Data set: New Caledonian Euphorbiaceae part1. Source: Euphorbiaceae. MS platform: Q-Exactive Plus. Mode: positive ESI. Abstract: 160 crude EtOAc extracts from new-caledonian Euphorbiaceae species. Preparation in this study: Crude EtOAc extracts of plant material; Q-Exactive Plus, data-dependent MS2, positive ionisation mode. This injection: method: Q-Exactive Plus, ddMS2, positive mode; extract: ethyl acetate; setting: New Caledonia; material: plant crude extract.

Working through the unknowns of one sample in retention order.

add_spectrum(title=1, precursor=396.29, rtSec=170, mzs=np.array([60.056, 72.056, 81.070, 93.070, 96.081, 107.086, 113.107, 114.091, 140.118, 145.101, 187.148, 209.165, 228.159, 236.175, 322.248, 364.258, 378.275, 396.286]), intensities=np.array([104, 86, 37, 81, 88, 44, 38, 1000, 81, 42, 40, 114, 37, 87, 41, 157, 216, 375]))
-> Low-mass fragments fit 140.118 C7H14N3+, 96.081 C6H10N+, 93.070 C7H9+.

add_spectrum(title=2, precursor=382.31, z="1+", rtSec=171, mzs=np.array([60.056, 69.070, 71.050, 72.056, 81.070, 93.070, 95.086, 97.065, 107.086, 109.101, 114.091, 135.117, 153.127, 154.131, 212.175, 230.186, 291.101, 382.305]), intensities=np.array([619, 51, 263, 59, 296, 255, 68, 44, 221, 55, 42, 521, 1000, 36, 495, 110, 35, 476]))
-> Low-mass fragments fit 109.101 C8H13+, 107.086 C8H11+, 95.086 C7H11+, 93.070 C7H9+, 81.070 C6H9+, 71.050 C4H7O+, 69.070 C5H9+.

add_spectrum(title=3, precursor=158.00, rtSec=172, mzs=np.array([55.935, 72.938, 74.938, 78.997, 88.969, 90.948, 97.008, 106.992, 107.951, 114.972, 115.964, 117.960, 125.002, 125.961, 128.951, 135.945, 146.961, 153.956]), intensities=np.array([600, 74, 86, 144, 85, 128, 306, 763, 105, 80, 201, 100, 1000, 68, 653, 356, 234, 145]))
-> Likely inorganic or metal-containing ion. Confidence 0.80.

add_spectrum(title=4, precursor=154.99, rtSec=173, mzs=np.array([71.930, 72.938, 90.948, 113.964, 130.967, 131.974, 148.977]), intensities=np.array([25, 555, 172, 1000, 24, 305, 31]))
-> Likely inorganic or metal-containing ion. Confidence 0.80.

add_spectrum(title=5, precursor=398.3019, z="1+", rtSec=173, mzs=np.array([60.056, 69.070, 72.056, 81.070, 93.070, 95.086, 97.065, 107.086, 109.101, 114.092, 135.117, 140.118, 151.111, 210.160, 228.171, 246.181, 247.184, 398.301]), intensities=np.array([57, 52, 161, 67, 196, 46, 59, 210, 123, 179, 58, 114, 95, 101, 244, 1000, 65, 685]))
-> Low-mass fragments fit 140.118 C7H14N3+, 114.092 C6H12NO+, 109.101 C8H13+, 107.086 C8H11+, 97.065 C6H9O+, 93.070 C7H9+, 81.070 C6H9+, 69.070 C5H9+.

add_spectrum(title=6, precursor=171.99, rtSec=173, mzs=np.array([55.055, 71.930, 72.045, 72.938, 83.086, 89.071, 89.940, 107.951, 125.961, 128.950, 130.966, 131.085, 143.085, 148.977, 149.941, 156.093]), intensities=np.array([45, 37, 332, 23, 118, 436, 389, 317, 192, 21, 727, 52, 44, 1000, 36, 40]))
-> Likely inorganic or metal-containing ion. Confidence 0.80.

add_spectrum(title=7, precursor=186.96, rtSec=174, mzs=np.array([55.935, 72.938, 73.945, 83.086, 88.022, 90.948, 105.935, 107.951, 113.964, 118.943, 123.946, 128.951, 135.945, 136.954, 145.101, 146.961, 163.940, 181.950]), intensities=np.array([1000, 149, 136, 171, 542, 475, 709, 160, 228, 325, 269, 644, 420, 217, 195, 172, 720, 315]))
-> Likely inorganic or metal-containing ion. Confidence 0.80.

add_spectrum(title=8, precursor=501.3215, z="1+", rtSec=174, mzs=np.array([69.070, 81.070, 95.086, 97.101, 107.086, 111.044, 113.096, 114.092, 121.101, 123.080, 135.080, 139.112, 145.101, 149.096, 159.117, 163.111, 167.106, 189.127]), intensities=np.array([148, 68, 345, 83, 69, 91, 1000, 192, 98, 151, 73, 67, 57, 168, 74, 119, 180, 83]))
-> Low-mass fragments fit 159.117 C12H15+, 145.101 C11H13+, 139.112 C9H15O+, 114.092 C6H12NO+, 113.096 C7H13O+, 111.044 C6H7O2+, 107.086 C8H11+, 97.101 C7H13+, 95.086 C7H11+, 81.070 C6H9+, 69.070 C5H9+.

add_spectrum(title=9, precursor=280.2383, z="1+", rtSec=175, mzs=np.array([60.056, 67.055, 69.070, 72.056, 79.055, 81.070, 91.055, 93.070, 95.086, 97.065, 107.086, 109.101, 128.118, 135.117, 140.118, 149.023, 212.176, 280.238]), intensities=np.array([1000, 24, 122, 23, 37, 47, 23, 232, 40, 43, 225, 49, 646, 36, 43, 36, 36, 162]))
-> Low-mass fragments fit 128.118 C6H14N3+, 107.086 C8H11+, 93.070 C7H9+, 69.070 C5H9+.

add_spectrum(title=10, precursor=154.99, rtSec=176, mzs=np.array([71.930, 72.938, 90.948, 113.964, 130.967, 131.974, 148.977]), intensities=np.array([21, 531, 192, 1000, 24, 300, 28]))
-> Likely inorganic or metal-containing ion. Confidence 0.80.

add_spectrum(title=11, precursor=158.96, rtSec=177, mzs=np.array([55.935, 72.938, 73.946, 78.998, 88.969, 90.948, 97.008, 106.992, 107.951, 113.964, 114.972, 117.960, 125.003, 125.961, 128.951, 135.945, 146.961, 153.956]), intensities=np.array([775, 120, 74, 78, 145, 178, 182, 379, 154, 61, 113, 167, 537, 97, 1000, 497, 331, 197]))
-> Likely inorganic or metal-containing ion. Confidence 0.80.

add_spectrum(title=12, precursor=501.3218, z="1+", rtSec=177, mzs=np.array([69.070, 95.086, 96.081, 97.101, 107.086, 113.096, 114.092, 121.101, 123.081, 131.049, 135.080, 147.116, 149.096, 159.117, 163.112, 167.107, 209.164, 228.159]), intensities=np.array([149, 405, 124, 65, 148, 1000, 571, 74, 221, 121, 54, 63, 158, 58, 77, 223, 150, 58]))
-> Low-mass fragments fit 159.117 C12H15+, 147.116 C11H15+, 114.092 C6H12NO+, 107.086 C8H11+, 97.101 C7H13+, 96.081 C6H10N+, 95.086 C7H11+, 69.070 C5H9+.

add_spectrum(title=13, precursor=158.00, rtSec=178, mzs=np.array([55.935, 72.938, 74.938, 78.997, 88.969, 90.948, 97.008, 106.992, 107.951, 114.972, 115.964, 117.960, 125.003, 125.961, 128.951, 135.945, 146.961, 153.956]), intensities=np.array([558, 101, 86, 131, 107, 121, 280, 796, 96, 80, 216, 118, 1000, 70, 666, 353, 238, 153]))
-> Likely inorganic or metal-containing ion. Confidence 0.80.

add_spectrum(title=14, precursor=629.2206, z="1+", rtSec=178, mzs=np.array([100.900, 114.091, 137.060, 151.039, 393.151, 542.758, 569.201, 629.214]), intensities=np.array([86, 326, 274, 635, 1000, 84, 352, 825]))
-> Not annotated.

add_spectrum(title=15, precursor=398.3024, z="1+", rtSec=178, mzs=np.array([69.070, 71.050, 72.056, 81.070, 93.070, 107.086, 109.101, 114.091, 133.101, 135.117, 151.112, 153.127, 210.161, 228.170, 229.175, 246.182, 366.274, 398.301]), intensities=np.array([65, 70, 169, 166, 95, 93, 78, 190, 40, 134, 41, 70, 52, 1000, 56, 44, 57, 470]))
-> Low-mass fragments fit 114.091 C6H12NO+, 109.101 C8H13+, 107.086 C8H11+, 93.070 C7H9+, 81.070 C6H9+, 71.050 C4H7O+, 69.070 C5H9+.

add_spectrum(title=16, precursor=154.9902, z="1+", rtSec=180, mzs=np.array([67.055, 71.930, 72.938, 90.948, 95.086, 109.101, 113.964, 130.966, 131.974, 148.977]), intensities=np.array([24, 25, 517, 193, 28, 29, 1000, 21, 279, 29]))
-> Likely inorganic or metal-containing ion. Confidence 0.80.

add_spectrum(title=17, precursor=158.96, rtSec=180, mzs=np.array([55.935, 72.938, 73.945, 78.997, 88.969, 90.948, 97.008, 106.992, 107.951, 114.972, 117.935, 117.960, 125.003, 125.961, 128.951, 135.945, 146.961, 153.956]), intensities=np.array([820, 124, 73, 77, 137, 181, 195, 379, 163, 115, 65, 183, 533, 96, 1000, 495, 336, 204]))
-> Likely inorganic or metal-containing ion. Confidence 0.80.

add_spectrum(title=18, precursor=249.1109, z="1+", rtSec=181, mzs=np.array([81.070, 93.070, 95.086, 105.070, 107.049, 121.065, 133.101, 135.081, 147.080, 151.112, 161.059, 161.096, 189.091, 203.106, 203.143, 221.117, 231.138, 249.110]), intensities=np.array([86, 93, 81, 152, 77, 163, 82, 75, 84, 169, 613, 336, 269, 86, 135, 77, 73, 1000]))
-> Low-mass fragments fit 135.081 C9H11O+, 107.049 C7H7O+, 105.070 C8H9+, 95.086 C7H11+, 93.070 C7H9+, 81.070 C6H9+.

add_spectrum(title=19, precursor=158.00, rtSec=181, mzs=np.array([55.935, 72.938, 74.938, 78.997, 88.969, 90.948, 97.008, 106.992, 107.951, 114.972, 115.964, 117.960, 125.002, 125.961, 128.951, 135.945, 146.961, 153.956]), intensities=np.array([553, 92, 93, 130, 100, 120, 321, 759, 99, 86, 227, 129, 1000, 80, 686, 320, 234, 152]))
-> Likely inorganic or metal-containing ion. Confidence 0.80.

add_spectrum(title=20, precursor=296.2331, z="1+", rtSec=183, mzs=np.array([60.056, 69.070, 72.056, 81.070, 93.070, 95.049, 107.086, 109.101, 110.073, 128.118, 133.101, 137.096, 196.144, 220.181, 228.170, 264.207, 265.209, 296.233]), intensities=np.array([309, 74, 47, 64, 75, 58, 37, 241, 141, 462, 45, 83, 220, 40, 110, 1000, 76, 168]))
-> Low-mass fragments fit 128.118 C6H14N3+, 109.101 C8H13+, 95.049 C6H7O+, 93.070 C7H9+, 81.070 C6H9+, 69.070 C5H9+.

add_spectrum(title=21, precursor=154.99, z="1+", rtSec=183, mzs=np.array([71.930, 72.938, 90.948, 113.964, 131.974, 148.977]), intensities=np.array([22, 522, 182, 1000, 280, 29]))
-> Likely inorganic or metal-containing ion. Confidence 0.80.

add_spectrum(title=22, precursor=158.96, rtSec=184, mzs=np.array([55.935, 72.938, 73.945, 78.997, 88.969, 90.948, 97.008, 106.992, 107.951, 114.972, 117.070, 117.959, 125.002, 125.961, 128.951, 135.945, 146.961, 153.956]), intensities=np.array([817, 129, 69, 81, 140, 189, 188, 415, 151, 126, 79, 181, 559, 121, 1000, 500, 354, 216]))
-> Likely inorganic or metal-containing ion. Confidence 0.80.

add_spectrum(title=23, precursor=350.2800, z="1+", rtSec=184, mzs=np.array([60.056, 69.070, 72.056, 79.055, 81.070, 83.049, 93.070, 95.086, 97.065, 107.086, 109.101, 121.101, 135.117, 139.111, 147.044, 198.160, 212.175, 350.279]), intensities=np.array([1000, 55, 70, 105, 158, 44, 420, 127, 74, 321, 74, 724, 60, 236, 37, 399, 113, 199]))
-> Low-mass fragments fit 109.101 C8H13+, 107.086 C8H11+, 97.065 C6H9O+, 95.086 C7H11+, 93.070 C7H9+, 81.070 C6H9+, 79.055 C6H7+, 69.070 C5H9+.

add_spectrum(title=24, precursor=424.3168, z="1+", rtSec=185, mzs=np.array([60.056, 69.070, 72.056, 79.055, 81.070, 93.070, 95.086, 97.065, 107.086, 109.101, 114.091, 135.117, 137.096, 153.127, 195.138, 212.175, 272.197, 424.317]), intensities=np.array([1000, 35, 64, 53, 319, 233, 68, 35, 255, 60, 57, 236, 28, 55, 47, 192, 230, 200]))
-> Low-mass fragments fit 114.091 C6H12NO+, 109.101 C8H13+, 107.086 C8H11+, 95.086 C7H11+, 93.070 C7H9+, 81.070 C6H9+, 79.055 C6H7+.

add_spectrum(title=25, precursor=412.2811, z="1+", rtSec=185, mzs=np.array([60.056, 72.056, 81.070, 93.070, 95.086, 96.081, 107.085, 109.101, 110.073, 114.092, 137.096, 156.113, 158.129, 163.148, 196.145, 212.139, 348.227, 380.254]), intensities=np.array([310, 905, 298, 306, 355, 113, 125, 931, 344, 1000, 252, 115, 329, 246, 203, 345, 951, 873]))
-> Low-mass fragments fit 163.148 C12H19+, 158.129 C7H16N3O+, 156.113 C7H14N3O+, 114.092 C6H12NO+, 109.101 C8H13+, 107.085 C8H11+, 96.081 C6H10N+, 95.086 C7H11+, 93.070 C7H9+, 81.070 C6H9+.
